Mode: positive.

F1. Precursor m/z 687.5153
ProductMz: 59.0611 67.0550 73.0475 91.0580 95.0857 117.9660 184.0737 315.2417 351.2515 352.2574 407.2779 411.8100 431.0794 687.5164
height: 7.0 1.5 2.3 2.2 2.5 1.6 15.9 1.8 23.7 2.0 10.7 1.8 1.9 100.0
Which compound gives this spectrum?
By mass alone: 95.0857 C7H11+, 67.0550 C5H7+, 59.0611 C2H7N2+. No confident formula. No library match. RT = 5.2 min

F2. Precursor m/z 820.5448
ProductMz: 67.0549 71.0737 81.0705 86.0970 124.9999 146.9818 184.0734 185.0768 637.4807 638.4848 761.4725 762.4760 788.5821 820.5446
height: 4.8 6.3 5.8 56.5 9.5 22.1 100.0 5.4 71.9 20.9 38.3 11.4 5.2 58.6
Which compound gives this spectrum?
Neutral losses: C3H9N to 761.4725. Tentative composition C44H80NNaO9P+. Estimated probability 0.76. RT = 5.2 min

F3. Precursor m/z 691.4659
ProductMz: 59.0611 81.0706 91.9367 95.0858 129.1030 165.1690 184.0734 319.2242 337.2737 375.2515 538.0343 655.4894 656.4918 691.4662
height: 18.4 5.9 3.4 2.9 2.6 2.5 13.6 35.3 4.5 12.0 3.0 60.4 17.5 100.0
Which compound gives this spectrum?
Neutral losses: HCl to 655.4894. By mass alone: 81.0706 C6H9+, 59.0611 C2H7N2+. No confident formula. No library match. RT = 5.6 min

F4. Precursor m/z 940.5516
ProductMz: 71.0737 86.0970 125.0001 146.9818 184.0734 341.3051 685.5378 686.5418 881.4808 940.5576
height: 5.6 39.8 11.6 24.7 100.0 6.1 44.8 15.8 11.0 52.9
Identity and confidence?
Neutral losses: C3H9N to 881.4808. By mass alone: 86.0970 C5H12N+. No confident formula. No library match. RT = 5.7 min

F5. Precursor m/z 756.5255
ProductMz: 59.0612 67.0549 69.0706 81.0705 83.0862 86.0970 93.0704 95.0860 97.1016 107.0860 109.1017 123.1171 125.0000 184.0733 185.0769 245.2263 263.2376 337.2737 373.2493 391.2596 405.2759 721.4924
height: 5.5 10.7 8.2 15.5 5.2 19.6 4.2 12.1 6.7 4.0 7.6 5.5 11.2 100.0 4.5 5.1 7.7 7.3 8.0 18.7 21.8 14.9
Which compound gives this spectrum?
Neutral losses: H2O + NH3 to 721.4924. By mass alone: 123.1171 C9H15+, 109.1017 C8H13+, 97.1016 C7H13+, 95.0860 C7H11+, 86.0970 C5H12N+, 81.0705 C6H9+, 69.0706 C5H9+, 67.0549 C5H7+. No confident formula. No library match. RT = 6.0 min

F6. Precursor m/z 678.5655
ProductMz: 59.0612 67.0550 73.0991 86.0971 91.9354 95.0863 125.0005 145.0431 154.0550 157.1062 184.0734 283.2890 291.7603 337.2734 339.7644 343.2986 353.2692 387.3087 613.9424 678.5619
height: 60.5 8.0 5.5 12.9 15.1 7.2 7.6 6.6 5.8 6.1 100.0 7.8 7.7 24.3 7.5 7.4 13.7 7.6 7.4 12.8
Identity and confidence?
By mass alone: 95.0863 C7H11+, 86.0971 C5H12N+, 67.0550 C5H7+, 59.0612 C2H7N2+. No confident formula. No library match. RT = 6.1 min

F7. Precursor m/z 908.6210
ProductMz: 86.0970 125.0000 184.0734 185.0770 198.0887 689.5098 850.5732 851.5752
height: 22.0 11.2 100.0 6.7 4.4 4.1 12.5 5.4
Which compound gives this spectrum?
Tentatively the lipid PC 46:11 (C54H86NO8P, [M+H]+). Estimated probability 0.65. RT = 6.2 min

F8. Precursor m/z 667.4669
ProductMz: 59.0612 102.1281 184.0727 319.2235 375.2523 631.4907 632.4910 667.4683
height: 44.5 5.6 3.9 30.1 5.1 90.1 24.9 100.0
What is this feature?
Neutral losses: HCl to 631.4907. By mass alone: 102.1281 C6H16N+, 59.0612 C2H7N2+. No confident formula. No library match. RT = 6.4 min

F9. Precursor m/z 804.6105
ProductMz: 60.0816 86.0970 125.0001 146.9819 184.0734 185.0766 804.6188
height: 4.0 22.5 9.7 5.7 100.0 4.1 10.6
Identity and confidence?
Likely formula C44H86NO9P ([M+H]+, ion C44H87NO9P+). Class: Glycerophospholipids. Estimated probability 0.74. RT = 6.6 min

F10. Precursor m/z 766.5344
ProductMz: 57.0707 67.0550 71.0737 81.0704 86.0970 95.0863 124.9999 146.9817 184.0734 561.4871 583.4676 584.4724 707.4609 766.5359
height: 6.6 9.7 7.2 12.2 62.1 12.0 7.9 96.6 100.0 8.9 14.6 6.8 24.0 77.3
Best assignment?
Neutral losses: C3H9N to 707.4609. Tentative composition C41H78NNaO8P+. Class: Glycerophospholipids. Estimated probability 0.77. RT = 6.7 min

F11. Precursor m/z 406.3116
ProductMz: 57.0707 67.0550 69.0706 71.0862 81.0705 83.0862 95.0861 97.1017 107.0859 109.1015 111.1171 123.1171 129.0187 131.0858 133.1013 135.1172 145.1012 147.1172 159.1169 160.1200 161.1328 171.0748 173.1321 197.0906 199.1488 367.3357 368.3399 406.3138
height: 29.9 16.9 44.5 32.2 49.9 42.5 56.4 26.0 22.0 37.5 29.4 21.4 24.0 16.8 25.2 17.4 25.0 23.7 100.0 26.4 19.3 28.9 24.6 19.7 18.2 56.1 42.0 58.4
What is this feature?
By mass alone: 159.1169 C12H15+, 109.1015 C8H13+, 95.0861 C7H11+, 83.0862 C6H11+, 81.0705 C6H9+, 71.0862 C5H11+, 69.0706 C5H9+, 57.0707 C4H9+. No confident formula. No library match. RT = 6.8 min

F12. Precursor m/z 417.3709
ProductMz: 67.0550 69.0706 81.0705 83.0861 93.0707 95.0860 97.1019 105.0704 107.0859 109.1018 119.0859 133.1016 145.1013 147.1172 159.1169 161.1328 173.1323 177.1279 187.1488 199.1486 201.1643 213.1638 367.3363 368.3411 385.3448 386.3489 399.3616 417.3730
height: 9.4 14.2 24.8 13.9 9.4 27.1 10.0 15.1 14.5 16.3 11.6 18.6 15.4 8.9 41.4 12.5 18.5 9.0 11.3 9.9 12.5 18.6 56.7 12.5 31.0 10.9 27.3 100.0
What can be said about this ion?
Neutral losses: H2O to 399.3616, CH4O to 385.3448. Tentative composition C28H49O2+. Estimated probability 0.54. RT = 7.0 min.
Structure candidates for C28H48O2 [M+H]+, most likely first: COC1CCC2(C)C3CCC4(C)C(C(C)CCCC(C)C)CCC4C3CC3OC32C1, p=0.10 | COC1CCC2(C)C(=CCC3C2CCC2(C)C(C(C)CCCC(C)C)CCC32)C1O, p=0.04 | COCC12CCC(O)CC1=CCC1C2CCC2(C)C(C(C)CCCC(C)C)CCC12, p=0.03 | something else, p=0.83

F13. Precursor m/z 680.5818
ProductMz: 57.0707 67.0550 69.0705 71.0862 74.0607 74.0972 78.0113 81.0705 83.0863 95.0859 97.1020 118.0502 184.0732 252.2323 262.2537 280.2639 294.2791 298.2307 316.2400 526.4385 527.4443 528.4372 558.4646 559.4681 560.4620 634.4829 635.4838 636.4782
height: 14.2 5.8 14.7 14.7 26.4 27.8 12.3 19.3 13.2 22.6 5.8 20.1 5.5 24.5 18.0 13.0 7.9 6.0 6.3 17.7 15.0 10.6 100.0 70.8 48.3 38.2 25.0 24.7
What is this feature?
By mass alone: 118.0502 C4H8NO3+, 95.0859 C7H11+, 81.0705 C6H9+, 74.0972 C4H12N+, 74.0607 C3H8NO+, 71.0862 C5H11+, 69.0705 C5H9+, 57.0707 C4H9+. No confident formula. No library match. RT = 7.2 min

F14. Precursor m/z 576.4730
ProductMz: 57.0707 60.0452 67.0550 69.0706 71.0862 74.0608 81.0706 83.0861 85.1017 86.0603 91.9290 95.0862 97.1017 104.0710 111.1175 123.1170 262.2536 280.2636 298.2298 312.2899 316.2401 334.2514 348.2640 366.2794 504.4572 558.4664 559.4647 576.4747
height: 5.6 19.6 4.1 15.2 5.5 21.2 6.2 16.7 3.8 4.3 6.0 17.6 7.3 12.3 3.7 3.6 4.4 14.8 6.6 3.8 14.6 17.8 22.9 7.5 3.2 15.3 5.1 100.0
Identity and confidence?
Neutral losses: H2O to 558.4664. By mass alone: 104.0710 C4H10NO2+, 97.1017 C7H13+, 95.0862 C7H11+, 83.0861 C6H11+, 81.0706 C6H9+, 74.0608 C3H8NO+, 69.0706 C5H9+, 60.0452 C2H6NO+. Ranked ion formulas (unconfirmed): C34H62N3O4+ (93% of fragment height). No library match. RT = 7.5 min

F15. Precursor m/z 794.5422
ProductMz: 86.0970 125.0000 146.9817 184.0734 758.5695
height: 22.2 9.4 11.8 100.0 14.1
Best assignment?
Tentative composition C43H82KNO7P+. RT = 7.5 min

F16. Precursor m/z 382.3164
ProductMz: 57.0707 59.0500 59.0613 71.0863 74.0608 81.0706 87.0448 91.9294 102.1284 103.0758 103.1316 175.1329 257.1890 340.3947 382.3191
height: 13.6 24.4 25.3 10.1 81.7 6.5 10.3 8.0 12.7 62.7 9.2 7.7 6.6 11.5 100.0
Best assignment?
By mass alone: 102.1284 C6H16N+, 87.0448 C4H7O2+, 81.0706 C6H9+, 74.0608 C3H8NO+, 71.0863 C5H11+, 59.0613 C2H7N2+, 59.0500 C3H7O+, 57.0707 C4H9+. Ranked ion formulas (unconfirmed): C20H40N5O2+ (79% of fragment height). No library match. RT = 7.7 min

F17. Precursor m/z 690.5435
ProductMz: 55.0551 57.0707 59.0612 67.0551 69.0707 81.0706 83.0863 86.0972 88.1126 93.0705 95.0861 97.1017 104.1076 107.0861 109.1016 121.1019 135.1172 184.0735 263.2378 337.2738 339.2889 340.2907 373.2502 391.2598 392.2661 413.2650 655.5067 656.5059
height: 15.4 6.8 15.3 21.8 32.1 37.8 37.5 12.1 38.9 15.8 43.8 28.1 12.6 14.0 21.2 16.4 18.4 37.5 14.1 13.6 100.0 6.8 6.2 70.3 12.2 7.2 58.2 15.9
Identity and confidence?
Neutral losses: H2O + NH3 to 655.5067. Probably PC O-30:1, C38H76NO7P, as [M+H]+. A better scan would help confirm this. Estimated probability 0.82. RT = 7.8 min

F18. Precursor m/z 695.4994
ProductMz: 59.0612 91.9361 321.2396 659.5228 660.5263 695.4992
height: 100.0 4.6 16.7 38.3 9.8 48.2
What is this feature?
Tentative composition C38H73NaO7P+. This ion alone may not settle the call. Some main peaks are unassigned, so the spectrum may be mixed. RT = 7.8 min

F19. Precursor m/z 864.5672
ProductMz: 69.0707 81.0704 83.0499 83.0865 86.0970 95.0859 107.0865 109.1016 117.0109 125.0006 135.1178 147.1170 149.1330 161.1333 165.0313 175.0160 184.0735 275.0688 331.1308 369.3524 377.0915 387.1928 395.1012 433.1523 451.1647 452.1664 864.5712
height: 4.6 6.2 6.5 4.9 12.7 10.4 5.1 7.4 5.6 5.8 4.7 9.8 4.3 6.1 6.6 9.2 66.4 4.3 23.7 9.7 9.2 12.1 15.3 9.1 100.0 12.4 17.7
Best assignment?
Tentative composition C46H84NNaO10P+. This ion alone may not settle the call. Estimated probability 0.61. RT = 8.1 min

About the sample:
Organism: Homo sapiens
Study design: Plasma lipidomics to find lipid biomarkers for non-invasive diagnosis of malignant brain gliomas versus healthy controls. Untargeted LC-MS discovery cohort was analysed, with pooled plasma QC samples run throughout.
Material: plasma
Extract: chloroform/methanol (2:1)
Data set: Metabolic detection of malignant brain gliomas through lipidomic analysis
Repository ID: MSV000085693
